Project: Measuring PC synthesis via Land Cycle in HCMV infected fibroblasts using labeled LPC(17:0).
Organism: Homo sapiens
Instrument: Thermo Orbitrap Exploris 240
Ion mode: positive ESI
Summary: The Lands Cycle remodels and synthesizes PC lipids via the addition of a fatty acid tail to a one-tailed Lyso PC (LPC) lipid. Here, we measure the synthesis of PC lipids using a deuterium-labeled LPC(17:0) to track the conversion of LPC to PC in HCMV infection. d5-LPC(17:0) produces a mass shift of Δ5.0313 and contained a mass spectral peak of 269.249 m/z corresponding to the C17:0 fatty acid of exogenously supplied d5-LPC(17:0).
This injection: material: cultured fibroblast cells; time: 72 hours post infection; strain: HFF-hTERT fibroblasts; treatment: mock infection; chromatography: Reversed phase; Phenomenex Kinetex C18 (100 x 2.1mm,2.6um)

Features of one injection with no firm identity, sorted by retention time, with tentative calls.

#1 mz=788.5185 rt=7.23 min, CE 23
	120.9661  538
	164.0083  3799 C2H8NNaO4P+
	184.0733  1531
	603.5341  6978 C39H71O4+
	625.5189  866 C41H69O4+
	647.5003  8828 C41H68NaO4+
	648.5031  441
	665.5109  367
	745.4774  6875 C41H71NaO8P+ (loss of C2H5N)
	788.5195  10000 precursor
ID: Ion formula probably C43H76NNaO8P+. (p = 0.66)

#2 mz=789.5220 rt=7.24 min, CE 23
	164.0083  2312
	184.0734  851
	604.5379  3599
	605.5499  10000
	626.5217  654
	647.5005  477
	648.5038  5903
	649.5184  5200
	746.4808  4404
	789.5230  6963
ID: Ion formula probably C43H76NNaO8P+. Likely class: Glycerophospholipids. The selected precursor is its M+1 isotope peak. (p = 0.80)

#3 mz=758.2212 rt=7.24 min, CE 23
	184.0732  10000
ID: Likely siloxane background ion. This scan alone may not settle the call. (p = 0.93) The spectrum may be mixed.

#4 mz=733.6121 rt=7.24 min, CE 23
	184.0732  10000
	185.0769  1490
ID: Ion formula C41H84N2O6P+; adduct and structure open. Likely class: Sphingolipids. The selected precursor is its M+2 isotope peak. (p = 0.94) The spectrum may be mixed.

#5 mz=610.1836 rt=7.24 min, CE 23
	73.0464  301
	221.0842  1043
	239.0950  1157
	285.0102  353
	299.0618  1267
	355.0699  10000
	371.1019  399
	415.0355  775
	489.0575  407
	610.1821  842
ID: Likely siloxane background ion. (p = 0.95)

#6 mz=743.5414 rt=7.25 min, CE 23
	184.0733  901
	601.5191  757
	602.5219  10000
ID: Ion formula C41H77NO8P+; adduct and structure open. The selected precursor is its M+1 isotope peak.

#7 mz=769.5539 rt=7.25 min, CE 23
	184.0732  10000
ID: Ion formula probably C41H80NNaO8P+. Likely class: Glycerophospholipids. The selected precursor is its M+1 isotope peak. (p = 0.90)

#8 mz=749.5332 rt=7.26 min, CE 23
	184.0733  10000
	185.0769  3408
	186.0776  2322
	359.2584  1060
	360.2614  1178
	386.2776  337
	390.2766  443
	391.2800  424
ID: Ion formula C43H75NO7P+; adduct and structure open. Likely class: Glycerophospholipids. The selected precursor is its M+1 isotope peak. (p = 0.94) The spectrum may be mixed.

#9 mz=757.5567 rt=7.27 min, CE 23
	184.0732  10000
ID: Ion formula probably C42H79NO8P+. The spectrum may be mixed.

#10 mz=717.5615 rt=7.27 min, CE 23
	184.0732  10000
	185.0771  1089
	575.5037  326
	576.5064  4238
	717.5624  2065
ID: Probably PC O-32:2, C40H78NO7P, as [M+H]+. The selected precursor is its M+1 isotope peak. (p = 0.82)

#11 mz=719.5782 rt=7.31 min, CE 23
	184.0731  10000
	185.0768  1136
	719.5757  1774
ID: Probably PC O-32:1, C40H80NO7P, as [M+H]+. The selected precursor is its M+1 isotope peak. (p = 0.81)

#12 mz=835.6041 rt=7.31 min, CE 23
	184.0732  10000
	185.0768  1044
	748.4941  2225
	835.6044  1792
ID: Probably PC 40:6, C48H84NO8P, as [M+H]+. The selected precursor is its M+1 isotope peak. (p = 0.86)

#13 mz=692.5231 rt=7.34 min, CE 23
	184.0733  5103 C5H15NO4P+
	551.5029  10000 C35H67O4+
ID: Ion formula C37H75NO8P+; adduct and structure open. Likely class: Glycerophospholipids. This scan alone may not settle the call. (p = 0.98)

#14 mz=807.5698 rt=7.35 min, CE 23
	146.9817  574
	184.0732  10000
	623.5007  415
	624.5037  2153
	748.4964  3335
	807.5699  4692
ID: Probably PC 38:6, C46H80NO8P, as [M+H]+. The selected precursor is its M+1 isotope peak. (p = 0.77)

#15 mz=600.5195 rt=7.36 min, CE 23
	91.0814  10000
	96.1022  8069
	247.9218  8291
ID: Ion formula C35H70NO6+; adduct and structure open. This scan alone may not settle the call.

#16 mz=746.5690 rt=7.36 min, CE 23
	184.0732  10000 C5H15NO4P+
	746.5695  2263 precursor
ID: Likely formula C41H80NO8P ([M+H]+, ion C41H81NO8P+). Likely class: Glycerophospholipids. This scan alone may not settle the call. (p = 0.81)

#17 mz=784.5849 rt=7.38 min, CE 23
	184.0731  10000 C5H15NO4P+
	784.5842  2422 precursor
ID: Likely formula C44H82NO8P ([M+H]+, ion C44H83NO8P+). Likely class: Glycerophospholipids. This scan alone may not settle the call. (p = 0.85)

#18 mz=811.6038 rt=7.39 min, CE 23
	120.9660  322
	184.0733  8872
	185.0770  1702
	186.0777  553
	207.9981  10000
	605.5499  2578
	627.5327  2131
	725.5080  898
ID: Ion formula C46H85NO8P+; adduct and structure open. Likely class: Glycerophospholipids. The selected precursor is its M+1 isotope peak. (p = 0.94)

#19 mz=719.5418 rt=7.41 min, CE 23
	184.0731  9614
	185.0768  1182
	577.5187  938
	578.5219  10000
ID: Ion formula C39H77NO8P+; adduct and structure open. The selected precursor is its M+1 isotope peak. The spectrum may be mixed.

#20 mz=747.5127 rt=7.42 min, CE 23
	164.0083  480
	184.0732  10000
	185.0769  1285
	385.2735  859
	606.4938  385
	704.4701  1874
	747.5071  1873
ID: Ion formula probably C41H74NNaO7P+. Likely class: Glycerophospholipids. The selected precursor is its M+1 isotope peak. (p = 0.82) The spectrum may be mixed.

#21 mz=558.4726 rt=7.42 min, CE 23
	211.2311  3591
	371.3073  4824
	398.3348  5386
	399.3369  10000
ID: Ion formula C32H64NO6+; adduct and structure open. This scan alone may not settle the call.

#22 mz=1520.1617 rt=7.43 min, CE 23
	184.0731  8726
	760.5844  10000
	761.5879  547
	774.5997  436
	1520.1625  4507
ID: Ion formula C84H165N2O16P2+; adduct and structure open. Another ion of the same compound would help confirm this.

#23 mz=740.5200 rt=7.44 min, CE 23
	120.9660  745
	164.0082  5874 C2H8NNaO4P+
	577.5184  1663 C37H69O4+
	599.5006  4519 C37H68NaO4+
	617.5111  258 C37H70NaO5+
	681.4831  617
	697.4772  5298 C37H71NaO8P+ (loss of C2H5N)
	698.4786  242
	740.5184  10000 precursor
ID: Probably PE 34:1, C39H76NO8P, as [M+Na]+. Another ion of the same compound would help confirm this. (p = 0.88)

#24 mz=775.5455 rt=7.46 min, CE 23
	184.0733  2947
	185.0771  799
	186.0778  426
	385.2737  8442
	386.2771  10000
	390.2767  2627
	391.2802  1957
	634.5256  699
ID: Ion formula probably C45H77NO7P+. Likely class: Glycerophospholipids. The selected precursor is its M+1 isotope peak. (p = 0.88)

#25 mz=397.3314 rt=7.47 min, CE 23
	57.0699  708 C4H9+
	71.0855  262 C5H11+
	81.0699  906 C6H9+
	95.0855  289 C7H11+
	99.0804  219 C6H11O+
	109.1011  187 C8H13+
	127.1117  1073 C8H15O+
	137.1325  175 C10H17+
	155.1431  942 C10H19O+
	397.3311  10000 precursor
ID: Ion formula C24H45O4+; adduct and structure open. Likely class: Fatty Acyls. (p = 0.99).
Ranked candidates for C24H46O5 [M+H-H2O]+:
- [2-(hydroxymethyl)-2-(octanoyloxymethyl)butyl] decanoate, CCCCCCCCCC(=O)OCC(CC)(CO)COC(=O)CCCCCCC 0.18
- not listed 0.82

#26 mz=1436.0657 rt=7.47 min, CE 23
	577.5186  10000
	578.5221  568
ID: Ion formula C78H153N2O16P2+; adduct and structure open. Another ion of the same compound would help confirm this. Some main peaks are unassigned, so the spectrum may be mixed.

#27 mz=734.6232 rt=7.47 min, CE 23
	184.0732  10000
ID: Lipid SM 36:0;O2 (C41H85N2O6P, [M+H]+); chains and positions are not fixed. The selected precursor is its M+1 isotope peak. (p = 0.92) The spectrum may be mixed.

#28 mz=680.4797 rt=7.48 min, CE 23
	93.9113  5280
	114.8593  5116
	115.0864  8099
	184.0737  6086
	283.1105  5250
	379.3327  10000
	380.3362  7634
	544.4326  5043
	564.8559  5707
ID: Ion formula C42H67NO4P+; adduct and structure open. Another ion of the same compound would help confirm this.

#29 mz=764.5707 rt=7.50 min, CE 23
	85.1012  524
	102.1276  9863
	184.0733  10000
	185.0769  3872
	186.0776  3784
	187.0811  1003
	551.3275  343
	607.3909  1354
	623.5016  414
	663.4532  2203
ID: No confident formula. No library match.

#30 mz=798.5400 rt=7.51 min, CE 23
	162.9556  385
	184.0731  10000
	739.4666  1273 C39H73KO8P+ (loss of C3H9N)
	798.5281  639
ID: Likely formula C42H82NO8P ([M+K]+, ion C42H82KNO8P+). Likely class: Glycerophospholipids. (p = 0.87) The spectrum may be mixed.

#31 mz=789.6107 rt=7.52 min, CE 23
	184.0732  10000 C5H15NO4P+
	185.0768  3347
	186.0777  2085
	604.5369  403
	605.5496  1608 C39H73O4+
	789.6089  3225 precursor
ID: Ion formula probably C43H86N2O8P+.

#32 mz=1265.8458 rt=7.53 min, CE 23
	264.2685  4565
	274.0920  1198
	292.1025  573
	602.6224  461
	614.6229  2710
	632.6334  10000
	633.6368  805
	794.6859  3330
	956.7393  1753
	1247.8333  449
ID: Ion formula C65H121N2O21+; adduct and structure open. Some main peaks are unassigned, so the spectrum may be mixed.

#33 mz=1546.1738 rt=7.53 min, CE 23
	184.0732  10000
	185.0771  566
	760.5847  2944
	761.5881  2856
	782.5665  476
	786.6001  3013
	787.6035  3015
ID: Ion formula probably C84H168N2NaO16P2+. Another ion of the same compound would help confirm this. Some main peaks are unassigned, so the spectrum may be mixed.

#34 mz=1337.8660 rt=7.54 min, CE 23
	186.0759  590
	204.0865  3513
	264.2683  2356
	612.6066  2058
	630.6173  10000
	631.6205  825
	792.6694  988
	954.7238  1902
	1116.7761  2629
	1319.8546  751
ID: Ion formula C68H125N2O23+; adduct and structure open. Some main peaks are unassigned, so the spectrum may be mixed.
